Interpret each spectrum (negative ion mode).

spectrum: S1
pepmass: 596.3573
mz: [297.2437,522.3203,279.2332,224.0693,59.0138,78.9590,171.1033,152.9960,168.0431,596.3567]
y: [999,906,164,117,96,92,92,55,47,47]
assignment: ["C18H33O3-","C25H49NO8P- (loss of C3H6O2)","C18H31O2-","C7H15NO5P-","C2H3O2-","O3P-","C9H15O3-","C3H6O5P-","C4H11NO4P-","C28H55NO10P- precursor"]
Annotation: Tentatively the lipid LPC 18:1;O (C26H52NO8P, [M+CH3COO]-). CE 27.5.

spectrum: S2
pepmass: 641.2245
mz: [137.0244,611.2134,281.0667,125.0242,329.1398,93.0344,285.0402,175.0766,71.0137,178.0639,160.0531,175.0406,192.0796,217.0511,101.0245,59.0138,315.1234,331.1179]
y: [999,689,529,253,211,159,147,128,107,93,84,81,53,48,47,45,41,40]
assignment: ["C7H5O3-","C32H35O12- (loss of CH2O)","C13H13O7-","C6H5O3-","C19H21O5-","C6H5O-","C15H9O6-","C11H11O2-","C3H3O2-",null,null,"C10H7O3-",null,"C12H9O4-","C4H5O3-","C2H3O2-","C18H19O5-","C18H19O6-"]
Annotation: Best ion formula, uncertain: C33H37O13-. CE 27.5.

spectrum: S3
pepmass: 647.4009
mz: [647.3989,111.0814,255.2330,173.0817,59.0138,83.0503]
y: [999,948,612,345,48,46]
assignment: ["C33H59O12- precursor","C7H11O-","C16H31O2-","C8H13O4-","C2H3O2-","C5H7O-"]
Annotation: Best ion formula, uncertain: C33H59O12-. CE 27.5.

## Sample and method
Source given for the study: Oryza sativa
Acquired on: Q Exactive
Project: Reference metabolome of Oryza sativa, several tissues, redundant spectra removed
